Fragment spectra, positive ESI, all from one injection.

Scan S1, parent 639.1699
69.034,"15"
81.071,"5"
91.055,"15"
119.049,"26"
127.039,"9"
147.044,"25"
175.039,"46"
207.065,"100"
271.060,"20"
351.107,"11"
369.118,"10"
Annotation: Ranked ion formulas (unconfirmed): C32H31O14+, score 0.75. The first would be C32H30O14 as [M+H]+. If C32H31O14+: peaks explained: 369.118 C17H21O9+, 351.107 C17H19O8+, 271.060 C15H11O5+, 207.065 C11H11O4+, 175.039 C10H7O3+, 147.044 C9H7O2+, 127.039 C6H7O3+, 119.049 C8H7O+, 91.055 C7H7+, 81.071 C6H9+, 69.034 C4H5O+. Collision energy 27.5.

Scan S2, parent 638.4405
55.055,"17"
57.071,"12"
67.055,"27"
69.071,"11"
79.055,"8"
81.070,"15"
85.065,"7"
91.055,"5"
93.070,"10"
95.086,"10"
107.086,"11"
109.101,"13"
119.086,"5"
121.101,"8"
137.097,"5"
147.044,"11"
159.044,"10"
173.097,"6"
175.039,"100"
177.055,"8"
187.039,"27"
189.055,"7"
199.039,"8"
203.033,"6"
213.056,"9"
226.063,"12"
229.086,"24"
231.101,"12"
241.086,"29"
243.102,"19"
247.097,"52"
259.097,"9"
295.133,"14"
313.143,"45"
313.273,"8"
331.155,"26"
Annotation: Ranked ion formulas (unconfirmed): C39H60NO6+, score 0.33. By mass alone: 121.101 C9H13+, 119.086 C9H11+, 109.101 C8H13+, 107.086 C8H11+, 95.086 C7H11+, 93.070 C7H9+, 91.055 C7H7+, 85.065 C5H9O+, 81.070 C6H9+. Collision energy 27.5.

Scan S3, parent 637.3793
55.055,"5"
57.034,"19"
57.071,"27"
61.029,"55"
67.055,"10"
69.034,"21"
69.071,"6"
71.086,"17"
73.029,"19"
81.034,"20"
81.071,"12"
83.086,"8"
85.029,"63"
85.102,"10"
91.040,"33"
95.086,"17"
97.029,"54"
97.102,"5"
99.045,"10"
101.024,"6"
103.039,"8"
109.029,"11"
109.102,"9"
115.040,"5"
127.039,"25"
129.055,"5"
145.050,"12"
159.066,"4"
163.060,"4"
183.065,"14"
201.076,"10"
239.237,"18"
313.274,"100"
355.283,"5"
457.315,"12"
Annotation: Best ion formula, uncertain: C31H57O13+. Collision energy 27.5.
Peak formulas, by exact mass: 457.315: C25H45O7+ | 313.274: C19H37O3+ | 239.237: C16H31O+ | 201.076: C9H13O5+ | 183.065: C9H11O4+ | 163.060: C6H11O5+ | 159.066: C7H11O4+ | 145.050: C6H9O4+ | 129.055: C6H9O3+ | 127.039: C6H7O3+ | 115.040: C5H7O3+ | 109.102: C8H13+ | 109.029: C6H5O2+ | 103.039: C4H7O3+ | 101.024: C4H5O3+ | 99.045: C5H7O2+ | 97.102: C7H13+ | 97.029: C5H5O2+ | 95.086: C7H11+ | 91.040: C3H7O3+ | 85.102: C6H13+ | 85.029: C4H5O2+ | 83.086: C6H11+ | 81.071: C6H9+ | 81.034: C5H5O+ | 73.029: C3H5O2+ | 71.086: C5H11+ | 69.071: C5H9+ | 69.034: C4H5O+ | 67.055: C5H7+ | 61.029: C2H5O2+ | 57.071: C4H9+ | 57.034: C3H5O+ | 55.055: C4H7+

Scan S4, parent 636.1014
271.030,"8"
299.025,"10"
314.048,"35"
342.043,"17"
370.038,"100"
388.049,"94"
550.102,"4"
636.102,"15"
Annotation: Ranked ion formulas (unconfirmed): C16H31NO23P+, score 0.32; C21H27NNaO20+, score 0.21; C27H26NO15S+, score 0.15. Collision energy 27.5.

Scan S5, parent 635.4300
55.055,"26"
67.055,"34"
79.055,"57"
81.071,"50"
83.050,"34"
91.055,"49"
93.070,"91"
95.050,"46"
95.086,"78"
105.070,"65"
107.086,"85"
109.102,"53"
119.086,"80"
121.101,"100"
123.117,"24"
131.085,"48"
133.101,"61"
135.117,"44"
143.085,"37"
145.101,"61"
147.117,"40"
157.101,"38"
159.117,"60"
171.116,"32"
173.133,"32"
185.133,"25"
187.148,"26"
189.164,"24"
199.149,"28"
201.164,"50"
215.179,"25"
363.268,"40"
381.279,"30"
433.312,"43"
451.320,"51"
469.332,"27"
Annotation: Best ion formula, uncertain: C40H59O6+. Collision energy 27.5.
Peak formulas, by exact mass: 469.332: C30H45O4+ | 451.320: C30H43O3+ | 381.279: C26H37O2+ | 363.268: C26H35O+ | 215.179: C16H23+ | 201.164: C15H21+ | 199.149: C15H19+ | 189.164: C14H21+ | 187.148: C14H19+ | 185.133: C14H17+ | 173.133: C13H17+ | 171.116: C13H15+ | 159.117: C12H15+ | 157.101: C12H13+ | 147.117: C11H15+ | 145.101: C11H13+ | 143.085: C11H11+ | 135.117: C10H15+ | 133.101: C10H13+ | 131.085: C10H11+ | 123.117: C9H15+ | 121.101: C9H13+ | 119.086: C9H11+ | 109.102: C8H13+ | 107.086: C8H11+ | 105.070: C8H9+ | 95.086: C7H11+ | 95.050: C6H7O+ | 93.070: C7H9+ | 91.055: C7H7+ | 83.050: C5H7O+ | 81.071: C6H9+ | 79.055: C6H7+ | 67.055: C5H7+ | 55.055: C4H7+

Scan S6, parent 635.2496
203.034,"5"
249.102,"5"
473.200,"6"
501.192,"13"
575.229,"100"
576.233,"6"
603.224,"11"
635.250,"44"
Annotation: Losses from the precursor: CH4O to 603.224, C2H4O2 to 575.229. Collision energy 27.5.

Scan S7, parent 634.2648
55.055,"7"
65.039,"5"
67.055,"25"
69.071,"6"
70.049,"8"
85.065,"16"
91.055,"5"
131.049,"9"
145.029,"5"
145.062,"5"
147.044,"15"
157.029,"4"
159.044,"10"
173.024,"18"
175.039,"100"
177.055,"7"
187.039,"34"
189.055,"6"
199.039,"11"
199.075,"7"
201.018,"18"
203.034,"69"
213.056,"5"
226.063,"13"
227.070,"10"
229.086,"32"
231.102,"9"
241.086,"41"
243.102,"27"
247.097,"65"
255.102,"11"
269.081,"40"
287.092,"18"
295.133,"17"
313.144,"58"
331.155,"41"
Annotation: Ranked ion formulas (unconfirmed): C35H40NO10+, score 0.49. Collision energy 27.5.

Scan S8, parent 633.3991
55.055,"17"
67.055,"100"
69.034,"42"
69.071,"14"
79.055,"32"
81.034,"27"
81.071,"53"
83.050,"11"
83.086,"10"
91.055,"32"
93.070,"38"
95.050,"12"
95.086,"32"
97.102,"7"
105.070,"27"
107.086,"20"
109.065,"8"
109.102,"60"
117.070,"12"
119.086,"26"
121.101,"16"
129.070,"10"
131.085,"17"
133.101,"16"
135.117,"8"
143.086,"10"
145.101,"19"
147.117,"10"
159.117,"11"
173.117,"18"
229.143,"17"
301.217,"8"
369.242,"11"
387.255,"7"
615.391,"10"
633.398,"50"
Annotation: By mass alone: 173.117 C9H17O3+, 159.117 C12H15+, 147.117 C11H15+, 145.101 C11H13+, 143.086 C11H11+, 135.117 C10H15+, 133.101 C10H13+, 131.085 C10H11+, 129.070 C10H9+, 121.101 C9H13+, 119.086 C9H11+, 117.070 C9H9+, 109.102 C8H13+, 109.065 C7H9O+, 107.086 C8H11+, 105.070 C8H9+, 97.102 C7H13+, 95.086 C7H11+, 95.050 C6H7O+, 93.070 C7H9+, 91.055 C7H7+, 83.050 C5H7O+. Possible markers: 91.055 (benzyl or tropylium). Collision energy 27.5.

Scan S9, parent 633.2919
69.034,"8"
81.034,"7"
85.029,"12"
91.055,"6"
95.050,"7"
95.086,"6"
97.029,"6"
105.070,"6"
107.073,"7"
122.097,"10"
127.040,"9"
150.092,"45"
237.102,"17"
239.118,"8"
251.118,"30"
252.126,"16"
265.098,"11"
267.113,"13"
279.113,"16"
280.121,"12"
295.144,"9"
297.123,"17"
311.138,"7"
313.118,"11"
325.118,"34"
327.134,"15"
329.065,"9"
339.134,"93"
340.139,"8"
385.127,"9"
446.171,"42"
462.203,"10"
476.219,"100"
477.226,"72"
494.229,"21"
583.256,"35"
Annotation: By mass alone: 150.092 C9H12NO+, 127.040 C6H7O3+, 122.097 C8H12N+, 105.070 C8H9+, 97.029 C5H5O2+, 95.086 C7H11+, 95.050 C6H7O+. Collision energy 27.5.

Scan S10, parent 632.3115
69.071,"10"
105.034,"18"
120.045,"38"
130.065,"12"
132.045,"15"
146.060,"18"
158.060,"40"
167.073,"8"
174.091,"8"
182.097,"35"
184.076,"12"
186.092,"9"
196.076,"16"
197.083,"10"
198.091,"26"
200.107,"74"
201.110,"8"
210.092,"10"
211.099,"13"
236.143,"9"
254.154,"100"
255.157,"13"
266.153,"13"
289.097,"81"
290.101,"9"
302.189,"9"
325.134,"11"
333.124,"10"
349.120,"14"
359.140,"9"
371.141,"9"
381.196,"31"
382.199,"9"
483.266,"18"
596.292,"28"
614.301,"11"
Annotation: Losses from the precursor: H2O to 614.301, 2 H2O to 596.292. By mass alone: 146.060 C9H8NO+, 130.065 C9H8N+. Collision energy 27.5.

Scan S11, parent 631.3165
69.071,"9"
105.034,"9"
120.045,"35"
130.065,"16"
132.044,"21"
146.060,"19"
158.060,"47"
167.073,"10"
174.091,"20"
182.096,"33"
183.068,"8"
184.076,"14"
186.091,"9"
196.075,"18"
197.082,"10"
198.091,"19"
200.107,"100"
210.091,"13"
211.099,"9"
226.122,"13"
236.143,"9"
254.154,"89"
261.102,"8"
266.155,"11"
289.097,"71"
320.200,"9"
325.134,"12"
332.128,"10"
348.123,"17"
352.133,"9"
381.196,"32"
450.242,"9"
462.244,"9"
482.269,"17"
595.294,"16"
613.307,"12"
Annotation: Ranked ion formulas (unconfirmed): C40H43N2O5+, score 0.70. The first would be C40H42N2O5 as [M+H]+. If C40H43N2O5+: fragment formulas: 613.307 C40H41N2O4+, 482.269 C32H36NO3+, 462.244 C32H32NO2+, 381.196 C26H25N2O+, 352.133 C24H18NO2+, 348.123 C21H18NO4+, 332.128 C21H18NO3+, 325.134 C22H17N2O+, 320.200 C22H26NO+, 289.097 C18H13N2O2+, 261.102 C17H13N2O+, 254.154 C17H20NO+, 236.143 C17H18N+, 226.122 C15H16NO+, 210.091 C14H12NO+, 200.107 C13H14NO+, 198.091 C13H12NO+, 197.082 C10H13O4+, 196.075 C13H10NO+, 186.091 C12H12NO+, 184.076 C12H10NO+, 182.096 C13H12N+, 174.091 C11H12NO+, 158.060 C10H8NO+, 146.060 C9H8NO+, 132.044 C8H6NO+, 130.065 C9H8N+, 120.045 C7H6NO+, 105.034 C7H5O+, 69.071 C5H9+. Losses from the precursor: H2O to 613.307. Collision energy 27.5.

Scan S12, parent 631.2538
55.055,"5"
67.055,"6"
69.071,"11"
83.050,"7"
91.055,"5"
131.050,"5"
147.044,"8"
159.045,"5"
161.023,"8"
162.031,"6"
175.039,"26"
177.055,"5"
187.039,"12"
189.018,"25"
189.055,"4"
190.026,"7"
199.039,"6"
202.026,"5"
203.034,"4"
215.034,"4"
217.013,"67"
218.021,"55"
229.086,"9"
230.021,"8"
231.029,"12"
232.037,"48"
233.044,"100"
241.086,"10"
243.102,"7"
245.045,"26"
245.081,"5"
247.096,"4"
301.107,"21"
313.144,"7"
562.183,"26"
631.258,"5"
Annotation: Best ion formula, uncertain: C36H39O10+. Collision energy 27.5.
Peak formulas, by exact mass: 631.258: C36H39O10+ precursor | 562.183: C31H30O10+• | 313.144: C19H21O4+ | 301.107: C17H17O5+ | 247.096: C14H15O4+ | 245.081: C14H13O4+ | 245.045: C13H9O5+ | 243.102: C15H15O3+ | 241.086: C15H13O3+ | 233.044: C12H9O5+ | 232.037: C12H8O5+• | 231.029: C12H7O5+ | 229.086: C14H13O3+ | 218.021: C11H6O5+• | 215.034: C12H7O4+ | 203.034: C11H7O4+ | 199.039: C12H7O3+ | 189.055: C11H9O3+ | 187.039: C11H7O3+ | 177.055: C10H9O3+ | 175.039: C10H7O3+ | 161.023: C9H5O3+ | 159.045: C10H7O2+ | 147.044: C9H7O2+ | 131.050: C9H7O+ | 91.055: C7H7+ | 83.050: C5H7O+ | 69.071: C5H9+ | 67.055: C5H7+ | 55.055: C4H7+

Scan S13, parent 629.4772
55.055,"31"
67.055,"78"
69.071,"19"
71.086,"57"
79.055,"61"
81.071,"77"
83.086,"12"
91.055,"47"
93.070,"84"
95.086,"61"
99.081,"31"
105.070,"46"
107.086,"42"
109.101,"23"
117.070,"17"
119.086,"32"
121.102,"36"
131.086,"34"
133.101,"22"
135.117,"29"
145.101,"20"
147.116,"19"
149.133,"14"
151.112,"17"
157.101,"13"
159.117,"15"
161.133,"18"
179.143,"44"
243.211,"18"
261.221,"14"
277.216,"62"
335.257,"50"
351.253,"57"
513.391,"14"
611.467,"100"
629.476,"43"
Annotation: Best ion formula, uncertain: C39H65O6+. Collision energy 27.5.
Peak formulas, by exact mass: 629.476: C39H65O6+ precursor | 611.467: C39H63O5+ (H2O lost) | 351.253: C21H35O4+ | 277.216: C18H29O2+ | 261.221: C18H29O+ | 243.211: C18H27+ | 179.143: C12H19O+ | 161.133: C12H17+ | 159.117: C12H15+ | 157.101: C12H13+ | 151.112: C10H15O+ | 149.133: C11H17+ | 147.116: C11H15+ | 145.101: C11H13+ | 135.117: C10H15+ | 133.101: C10H13+ | 131.086: C10H11+ | 121.102: C9H13+ | 119.086: C9H11+ | 117.070: C9H9+ | 109.101: C8H13+ | 107.086: C8H11+ | 105.070: C8H9+ | 99.081: C6H11O+ | 95.086: C7H11+ | 93.070: C7H9+ | 91.055: C7H7+ | 83.086: C6H11+ | 81.071: C6H9+ | 79.055: C6H7+ | 71.086: C5H11+ | 69.071: C5H9+ | 67.055: C5H7+ | 55.055: C4H7+

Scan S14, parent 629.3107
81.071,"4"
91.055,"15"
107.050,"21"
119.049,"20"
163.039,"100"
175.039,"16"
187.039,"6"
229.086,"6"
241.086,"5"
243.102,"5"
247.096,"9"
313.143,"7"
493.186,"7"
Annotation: Likely formula C38H44O8 ([M+H]+, ion C38H45O8+). Collision energy 27.5.
Peak formulas, by exact mass: 493.186: C28H29O8+ | 313.143: C19H21O4+ | 247.096: C14H15O4+ | 243.102: C15H15O3+ | 241.086: C15H13O3+ | 229.086: C14H13O3+ | 187.039: C11H7O3+ | 175.039: C10H7O3+ | 163.039: C9H7O3+ | 119.049: C8H7O+ | 107.050: C7H7O+ | 91.055: C7H7+ | 81.071: C6H9+

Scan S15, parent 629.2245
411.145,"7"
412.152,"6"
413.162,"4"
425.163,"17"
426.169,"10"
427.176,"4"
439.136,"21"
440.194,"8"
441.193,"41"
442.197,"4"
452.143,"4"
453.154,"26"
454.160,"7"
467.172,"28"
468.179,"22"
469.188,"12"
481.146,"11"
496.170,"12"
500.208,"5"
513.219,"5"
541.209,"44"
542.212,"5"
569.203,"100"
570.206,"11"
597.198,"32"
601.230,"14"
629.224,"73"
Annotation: Best ion formula, uncertain: C33H33N4O9+. Collision energy 27.5.
Peak formulas, by exact mass: 629.224: C33H33N4O9+ precursor | 601.230: C32H33N4O8+ (CO lost) | 597.198: C32H29N4O8+ (CH4O lost) | 569.203: C31H29N4O7+ (C2H4O2 lost) | 541.209: C30H29N4O6+ (C3H4O3 lost) | 500.208: C30H30NO6+ | 469.188: C27H25N4O4+ | 467.172: C27H23N4O4+ | 454.160: C23H24N3O7+ | 441.193: C26H25N4O3+ | 413.162: C24H21N4O3+

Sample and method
Study organism: Citrus trifoliata
Acquired on: Q Exactive
Title: Reference metabolome of Citrus trifoliata, several tissues, redundant spectra removed
